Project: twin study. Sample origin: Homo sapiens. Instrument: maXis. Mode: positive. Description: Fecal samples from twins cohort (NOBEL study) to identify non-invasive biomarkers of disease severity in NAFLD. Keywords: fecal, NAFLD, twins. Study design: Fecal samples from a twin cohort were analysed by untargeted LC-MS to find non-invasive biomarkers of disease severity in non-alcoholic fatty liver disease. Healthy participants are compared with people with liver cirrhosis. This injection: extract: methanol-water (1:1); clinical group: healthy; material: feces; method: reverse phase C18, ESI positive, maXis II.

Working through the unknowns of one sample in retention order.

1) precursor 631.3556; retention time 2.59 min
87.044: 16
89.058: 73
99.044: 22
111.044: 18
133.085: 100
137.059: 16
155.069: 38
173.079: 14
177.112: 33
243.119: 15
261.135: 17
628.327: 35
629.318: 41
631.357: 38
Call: Ion C28H55O15+, likely [M+H]+ of C28H54O15; structure open. (p = 0.72).
Structure candidates for C28H54O15 [M+H]+, most likely first: OCCOCCOCCOCCOCCOCCOC1COC2C(OCCOCCOCCOCCOCCO)COC12 (in silico), p=5%; O=C(O)CCCCC(=O)OCCOCCOCCOCCOCCOCCOCCOCCOCCOCCOCCO, p=4%; O=C(CCCCC(=O)OCCOCCOCCOCCOCCOCCO)OCCOCCOCCOCCOCCO (in silico), p=3%; something else, p=88%
Peak formulas, by exact mass: 87.044 C4H7O2+; 89.058 C4H9O2+; 99.044 C5H7O2+; 111.044 C6H7O2+; 133.085 C6H13O3+; 137.059 C8H9O2+; 155.069 C8H11O3+; 173.079 C8H13O4+; 177.112 C8H17O4+; 243.119 C12H19O5+; 631.357 precursor

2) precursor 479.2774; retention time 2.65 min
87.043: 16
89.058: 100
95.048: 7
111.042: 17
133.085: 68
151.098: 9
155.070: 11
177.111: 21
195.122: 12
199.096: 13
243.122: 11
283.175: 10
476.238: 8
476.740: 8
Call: Best ion formula, uncertain: C23H44O8P+. Another ion of the same compound would help confirm this. (p = 0.64).
Peak formulas, by exact mass: 87.043 C4H7O2+; 89.058 C4H9O2+; 95.048 C6H7O+; 111.042 C6H7O2+; 133.085 C6H13O3+; 155.070 C8H11O3+; 177.111 C8H17O4+; 195.122 C8H19O5+; 199.096 C10H15O4+; 243.122 C12H19O5+

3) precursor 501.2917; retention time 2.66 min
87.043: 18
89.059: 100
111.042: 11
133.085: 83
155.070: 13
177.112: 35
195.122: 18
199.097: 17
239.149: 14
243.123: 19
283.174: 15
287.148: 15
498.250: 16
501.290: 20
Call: Best ion formula, uncertain: C22H45O12+. A better scan would help confirm this. (p = 0.79).
Peak formulas, by exact mass: 87.043 C4H7O2+; 89.059 C4H9O2+; 111.042 C6H7O2+; 133.085 C6H13O3+; 155.070 C8H11O3+; 177.112 C8H17O4+; 195.122 C8H19O5+; 199.097 C10H15O4+; 239.149 C10H23O6+; 243.123 C12H19O5+; 283.174 C12H27O7+; 501.290 precursor

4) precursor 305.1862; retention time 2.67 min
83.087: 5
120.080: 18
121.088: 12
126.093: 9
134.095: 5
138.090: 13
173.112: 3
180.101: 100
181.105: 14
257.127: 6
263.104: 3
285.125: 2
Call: Ion C17H25N2O3+, likely [M+H]+ of C17H24N2O3; structure open. A better scan would help confirm this. (p = 0.78).
Peak formulas, by exact mass: 83.087 C6H11+; 120.080 C8H10N+; 134.095 C9H12N+; 138.090 C8H12NO+; 180.101 C10H14NO2+; 257.127 C15H17N2O2+

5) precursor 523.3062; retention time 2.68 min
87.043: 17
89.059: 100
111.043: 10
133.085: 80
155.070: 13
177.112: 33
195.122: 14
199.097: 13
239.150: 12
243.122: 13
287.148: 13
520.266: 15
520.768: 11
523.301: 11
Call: Best ion formula, uncertain: C30H44NaO6+. A better scan would help confirm this. (p = 0.74).
Peak formulas, by exact mass: 87.043 C4H7O2+; 111.043 C6H7O2+; 155.070 C8H11O3+; 195.122 C8H19O5+; 239.150 C10H23O6+; 243.122 C12H19O5+; 287.148 C14H23O6+; 523.301 precursor

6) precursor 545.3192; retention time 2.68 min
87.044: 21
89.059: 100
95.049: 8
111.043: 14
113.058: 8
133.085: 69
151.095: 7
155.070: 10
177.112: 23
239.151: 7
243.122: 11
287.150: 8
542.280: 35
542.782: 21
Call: The ion is C24H49O13+. A better scan would help confirm this. (p = 0.91).
Structure candidates for C24H48O13 [M+H]+, most likely first: O=CCOCCOCCOCCOCCOCCOCCOCCOCCOCCOCCOCCO, p=16%; something else, p=84%
Peak formulas, by exact mass: 87.044 C4H7O2+; 89.059 C4H9O2+; 95.049 C6H7O+; 111.043 C6H7O2+; 113.058 C6H9O2+; 133.085 C6H13O3+; 151.095 C6H15O4+; 155.070 C8H11O3+; 177.112 C8H17O4+; 243.122 C12H19O5+; 287.150 C14H23O6+

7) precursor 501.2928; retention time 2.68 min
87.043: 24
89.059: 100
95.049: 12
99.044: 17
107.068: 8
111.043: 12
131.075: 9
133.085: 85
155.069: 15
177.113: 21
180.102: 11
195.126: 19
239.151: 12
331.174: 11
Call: Best ion formula, uncertain: C22H45O12+. A better scan would help confirm this. (p = 0.77).
Peak formulas, by exact mass: 87.043 C4H7O2+; 89.059 C4H9O2+; 95.049 C6H7O+; 99.044 C5H7O2+; 107.068 C4H11O3+; 111.043 C6H7O2+; 133.085 C6H13O3+; 155.069 C8H11O3+

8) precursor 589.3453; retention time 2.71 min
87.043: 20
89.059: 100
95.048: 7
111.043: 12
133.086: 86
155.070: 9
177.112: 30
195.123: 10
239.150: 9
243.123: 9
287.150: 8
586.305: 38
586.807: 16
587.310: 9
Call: By mass alone: 89.059 C4H9O2+, 87.043 C4H7O2+. No confident formula. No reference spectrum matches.

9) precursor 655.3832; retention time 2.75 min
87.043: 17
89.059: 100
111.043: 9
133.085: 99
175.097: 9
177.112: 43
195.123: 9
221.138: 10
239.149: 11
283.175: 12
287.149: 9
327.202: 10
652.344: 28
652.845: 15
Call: By mass alone: 89.059 C4H9O2+, 87.043 C4H7O2+. Tentative formulas, best first: C38H55O9+ 0.14. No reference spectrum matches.

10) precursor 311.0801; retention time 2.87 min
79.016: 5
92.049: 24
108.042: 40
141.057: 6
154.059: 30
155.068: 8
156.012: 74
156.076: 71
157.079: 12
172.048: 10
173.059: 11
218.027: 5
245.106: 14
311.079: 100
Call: [M+H]+ of C12H14N4O4S, probably Sulfadimethoxine, COc1cc(NS(=O)(=O)c2ccc(N)cc2)nc(OC)n1. Likely class: Benzene and substituted derivatives. (p = 0.76).
Structure candidates for C12H14N4O4S [M+H]+, most likely first: Sulfadimethoxine, COc1cc(NS(=O)(=O)c2ccc(N)cc2)nc(OC)n1, p=76%; sulphamoprine, COc1cc(OC)nc(NS(=O)(=O)c2ccc(N)cc2)n1, p=9%; Sulfadoxine, COc1ncnc(NS(=O)(=O)c2ccc(N)cc2)c1OC, p=5%; something else, p=10%
Peak formulas, by exact mass: 92.049 C6H6N+ (piece *c1ccc(N)cc1); 154.059 C6H8N3O2+ (piece *Nc1cc(OC)nc(OC)n1); 156.012 C6H6NO2S+ (piece *S(=O)(=O)c1ccc(N)cc1); 156.076 C6H10N3O2+ (piece *Nc1cc(OC)nc(OC)n1); 172.048 C9H6N3O+; 218.027 C11H8NO2S+; 311.079 precursor

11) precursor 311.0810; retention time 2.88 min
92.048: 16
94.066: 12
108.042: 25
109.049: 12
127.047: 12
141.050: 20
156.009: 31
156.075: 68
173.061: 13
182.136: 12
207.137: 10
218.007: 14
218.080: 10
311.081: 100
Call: Tentatively Sulfadimethoxine, COc1cc(NS(=O)(=O)c2ccc(N)cc2)nc(OC)n1 (C12H14N4O4S, [M+H]+). Likely class: Benzene and substituted derivatives. (p = 0.58).
Structure candidates for C12H14N4O4S [M+H]+, most likely first: Sulfadimethoxine, COc1cc(NS(=O)(=O)c2ccc(N)cc2)nc(OC)n1, p=58%; Sulfadoxine, COc1ncnc(NS(=O)(=O)c2ccc(N)cc2)c1OC, p=10%; sulphamoprine, COc1cc(OC)nc(NS(=O)(=O)c2ccc(N)cc2)n1, p=7%; COc1cc(NS(=O)(=O)c2ccc(N)cc2)nc(CO)n1 (in silico), p=3%; something else, p=22%
Peak formulas, by exact mass: 92.048 C6H6N+; 156.075 C6H10N3O2+; 173.061 C8H13O2S+; 311.081 precursor

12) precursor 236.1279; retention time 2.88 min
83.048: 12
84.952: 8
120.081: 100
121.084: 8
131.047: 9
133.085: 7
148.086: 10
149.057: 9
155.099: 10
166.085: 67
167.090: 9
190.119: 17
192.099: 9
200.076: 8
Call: Tentatively Phe-C4:0, CCCC(=O)NC(Cc1ccccc1)C(=O)O (C13H17NO3, [M+H]+). Likely class: Carboxylic acids and derivatives. (p = 0.51).
Structure candidates for C13H17NO3 [M+H]+, most likely first: Phe-C4:0, CCCC(=O)NC(Cc1ccccc1)C(=O)O, p=51%; 2-(2-methylpropanoylamino)-3-phenylpropanoic acid, CC(C)C(=O)NC(Cc1ccccc1)C(=O)O, p=18%; something else, p=31%
Peak formulas, by exact mass: 83.048 C5H7O+; 120.081 C8H10N+; 131.047 C9H7O+; 166.085 C9H12NO2+; 192.099 C11H14NO2+

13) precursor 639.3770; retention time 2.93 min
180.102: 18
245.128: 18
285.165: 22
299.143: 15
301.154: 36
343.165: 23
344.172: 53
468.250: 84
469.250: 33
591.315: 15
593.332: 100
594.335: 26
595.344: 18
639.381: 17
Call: Best ion formula, uncertain: C35H51N4O7+. A better scan would help confirm this. (p = 0.75).
Peak formulas, by exact mass: 180.102 C10H14NO2+; 245.128 C14H17N2O2+; 285.165 C10H25N2O7+; 299.143 C22H19O+; 344.172 C22H22N3O+; 468.250 C26H34N3O5+; 591.315 C33H43N4O6+; 593.332 C33H45N4O6+; 595.344 C33H47N4O6+

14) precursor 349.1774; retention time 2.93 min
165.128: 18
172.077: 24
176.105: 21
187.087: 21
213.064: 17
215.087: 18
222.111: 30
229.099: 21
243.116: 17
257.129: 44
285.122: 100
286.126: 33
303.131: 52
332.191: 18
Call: Best ion formula, uncertain: C18H25N2O5+. A better scan would help confirm this.

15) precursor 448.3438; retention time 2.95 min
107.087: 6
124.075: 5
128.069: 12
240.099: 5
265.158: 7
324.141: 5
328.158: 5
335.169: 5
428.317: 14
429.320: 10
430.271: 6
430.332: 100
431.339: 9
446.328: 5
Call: The ion is C27H46NO4+. Likely class: Steroids and steroid derivatives. A better scan would help confirm this. (p = 0.98).
Peak formulas, by exact mass: 124.075 C7H10NO+; 128.069 C6H10NO2+; 430.332 C27H44NO3+

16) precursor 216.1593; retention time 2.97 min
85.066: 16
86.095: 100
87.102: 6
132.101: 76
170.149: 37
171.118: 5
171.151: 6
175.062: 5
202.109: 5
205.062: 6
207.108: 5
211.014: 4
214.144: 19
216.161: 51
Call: By mass alone: 86.095 C5H12N+, 85.066 C5H9O+. No confident formula. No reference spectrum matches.

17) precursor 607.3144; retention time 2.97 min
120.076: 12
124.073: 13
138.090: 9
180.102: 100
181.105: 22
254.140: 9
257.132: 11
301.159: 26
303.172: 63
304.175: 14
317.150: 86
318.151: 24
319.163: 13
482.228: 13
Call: Ion C33H43N4O7+, likely [M+H]+ of C33H42N4O7; structure open. Likely class: Tetrapyrroles and derivatives. A better scan would help confirm this. (p = 0.83).
Peak formulas, by exact mass: 120.076 C3H10N3O2+; 138.090 C8H12NO+; 180.102 C10H14NO2+; 301.159 C22H21O+; 303.172 C22H23O+; 319.163 C17H23N2O4+

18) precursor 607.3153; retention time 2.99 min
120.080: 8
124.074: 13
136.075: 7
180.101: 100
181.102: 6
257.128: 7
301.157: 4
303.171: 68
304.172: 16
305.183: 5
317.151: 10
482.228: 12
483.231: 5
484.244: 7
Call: Ion C33H43N4O7+, likely [M+H]+ of C33H42N4O7; structure open. Likely class: Tetrapyrroles and derivatives. (p = 0.85).
Peak formulas, by exact mass: 120.080 C8H10N+; 124.074 C7H10NO+; 136.075 C8H10NO+; 180.101 C10H14NO2+; 257.128 C15H17N2O2+; 301.157 C22H21O+; 305.183 C17H25N2O3+; 317.151 C22H21O2+

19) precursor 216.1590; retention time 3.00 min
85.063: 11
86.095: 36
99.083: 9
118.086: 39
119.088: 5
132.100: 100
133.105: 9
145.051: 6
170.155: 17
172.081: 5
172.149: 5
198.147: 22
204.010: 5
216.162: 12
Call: Ion C11H22NO3+, likely [M+H]+ of C11H21NO3; structure open. Likely class: Carboxylic acids and derivatives. A better scan would help confirm this. (p = 0.93).
Peak formulas, by exact mass: 85.063 C5H9O+; 86.095 C5H12N+; 118.086 C5H12NO2+; 132.100 C6H14NO2+; 198.147 C11H20NO2+

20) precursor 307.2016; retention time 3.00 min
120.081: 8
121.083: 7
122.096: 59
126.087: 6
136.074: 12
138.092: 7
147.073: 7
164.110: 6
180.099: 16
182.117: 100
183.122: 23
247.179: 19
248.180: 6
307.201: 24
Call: Best ion formula, uncertain: C17H27N2O3+. (p = 0.51).
Peak formulas, by exact mass: 120.081 C8H10N+; 122.096 C8H12N+; 136.074 C8H10NO+; 138.092 C8H12NO+; 182.117 C10H16NO2+; 247.179 C15H23N2O+; 307.201 precursor

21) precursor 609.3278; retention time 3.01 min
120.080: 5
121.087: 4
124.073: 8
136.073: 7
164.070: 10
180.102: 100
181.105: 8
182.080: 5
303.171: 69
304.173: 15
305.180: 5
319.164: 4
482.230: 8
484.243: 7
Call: Ion C33H45N4O7+, likely [M+H]+ of C33H44N4O7; structure open. Likely class: Tetrapyrroles and derivatives. (p = 0.84).
Structure candidates for C33H44N4O7 [M+H]+, most likely first: CCC1=C(C)C(Cc2[nH]c(Cc3[nH]c(CC4NC(=O)C(C)=C4CCO)c(C)c3CCC(=O)O)c(CCC(=O)O)c2C)NC1=O, p=30%; CC=C1C(=O)NC(Cc2[nH]c(Cc3[nH]c(=CC4NC(=O)C(C)C4CC)c(=CO)c3CCC(=O)O)c(CCC(=O)O)c2C)C1C, p=4%; CCC1C(=O)NC(Cc2[nH]c(Cc3[nH]c(C=C4NC(=O)C(C)C4CC)c(C)c3CCC(=O)O)c(CCC(=O)O)c2C)C1=CO, p=4%; something else, p=62%
Peak formulas, by exact mass: 120.080 C8H10N+; 164.070 C9H10NO2+; 180.102 C10H14NO2+; 182.080 C9H12NO3+; 305.180 C12H25N4O5+; 482.230 C31H32NO4+

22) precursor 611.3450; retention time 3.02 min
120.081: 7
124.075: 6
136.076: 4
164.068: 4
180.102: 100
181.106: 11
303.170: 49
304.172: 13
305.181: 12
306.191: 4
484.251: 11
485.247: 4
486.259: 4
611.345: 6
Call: Ion C33H47N4O7+, likely [M+H]+ of C33H46N4O7; structure open. Likely class: Tetrapyrroles and derivatives. (p = 0.81).
Peak formulas, by exact mass: 120.081 C8H10N+; 124.075 C7H10NO+; 136.076 C8H10NO+; 180.102 C10H14NO2+; 305.181 C12H25N4O5+; 306.191 C14H28NO6+; 611.345 precursor

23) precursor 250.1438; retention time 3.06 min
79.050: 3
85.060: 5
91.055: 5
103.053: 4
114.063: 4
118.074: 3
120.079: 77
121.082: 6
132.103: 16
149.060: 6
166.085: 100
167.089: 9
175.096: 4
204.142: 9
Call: The ion is C14H20NO3+. A better scan would help confirm this. (p = 0.96).
Peak formulas, by exact mass: 91.055 C7H7+; 120.079 C8H10N+; 149.060 C9H9O2+; 166.085 C9H12NO2+

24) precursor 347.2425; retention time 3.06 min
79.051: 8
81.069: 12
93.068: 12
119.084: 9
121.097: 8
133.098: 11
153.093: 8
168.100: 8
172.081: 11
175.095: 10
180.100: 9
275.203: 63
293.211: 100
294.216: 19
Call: Best ion formula, uncertain: C18H35O6+. (p = 0.56).
Structure candidates for C18H34O6 [M+H]+, most likely first: Phloionic acid, O=C(O)CCCCCCCC(O)C(O)CCCCCCCC(=O)O, p=39%; something else, p=61%
Peak formulas, by exact mass: 81.069 C6H9+; 93.068 C7H9+; 119.084 C9H11+; 175.095 C8H15O4+; 293.211 C18H29O3+

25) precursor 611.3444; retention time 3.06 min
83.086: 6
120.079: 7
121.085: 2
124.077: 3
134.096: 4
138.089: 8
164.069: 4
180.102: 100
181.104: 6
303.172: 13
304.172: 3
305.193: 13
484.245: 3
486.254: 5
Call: Ion C33H47N4O7+, likely [M+H]+ of C33H46N4O7; structure open. Likely class: Tetrapyrroles and derivatives. A better scan would help confirm this. (p = 0.79).
Peak formulas, by exact mass: 83.086 C6H11+; 120.079 C8H10N+; 180.102 C10H14NO2+; 303.172 C22H23O+; 486.254 C26H36N3O6+

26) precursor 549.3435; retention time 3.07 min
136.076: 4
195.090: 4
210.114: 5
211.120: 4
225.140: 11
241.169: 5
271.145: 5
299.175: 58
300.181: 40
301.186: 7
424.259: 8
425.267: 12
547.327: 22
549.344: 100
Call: Ion C32H45N4O4+, likely [M+H]+ of C32H44N4O4; structure open. Likely class: Tetrapyrroles and derivatives. A better scan would help confirm this. (p = 0.89).
Peak formulas, by exact mass: 136.076 C8H10NO+; 195.090 C13H11N2+; 211.120 C14H15N2+; 241.169 C16H21N2+; 271.145 C21H19+; 425.267 C27H37O4+; 549.344 precursor

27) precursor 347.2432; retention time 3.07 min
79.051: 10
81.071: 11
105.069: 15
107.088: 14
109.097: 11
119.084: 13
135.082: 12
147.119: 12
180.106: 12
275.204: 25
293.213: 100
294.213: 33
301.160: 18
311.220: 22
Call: Best ion formula, uncertain: C18H35O6+.

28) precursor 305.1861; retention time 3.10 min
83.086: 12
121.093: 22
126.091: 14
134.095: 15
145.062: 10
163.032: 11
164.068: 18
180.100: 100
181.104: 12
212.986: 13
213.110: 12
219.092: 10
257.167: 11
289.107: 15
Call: Ion C17H25N2O3+, likely [M+H]+ of C17H24N2O3; structure open. A better scan would help confirm this. (p = 0.79).
Peak formulas, by exact mass: 83.086 C6H11+; 126.091 C7H12NO+; 134.095 C9H12N+; 180.100 C10H14NO2+

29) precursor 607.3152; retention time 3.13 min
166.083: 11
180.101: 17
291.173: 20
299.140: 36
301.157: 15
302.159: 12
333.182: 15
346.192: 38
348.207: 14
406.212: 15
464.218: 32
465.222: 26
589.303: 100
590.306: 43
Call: Best ion formula, uncertain: C33H43N4O7+. Likely class: Tetrapyrroles and derivatives. A better scan would help confirm this. (p = 0.87).
Peak formulas, by exact mass: 180.101 C10H14NO2+; 291.173 C21H23O+; 299.140 C22H19O+; 301.157 C22H21O+; 302.159 C14H24NO6+; 348.207 C22H26N3O+; 406.212 C24H28N3O3+; 465.222 C28H33O6+; 589.303 C33H41N4O6+
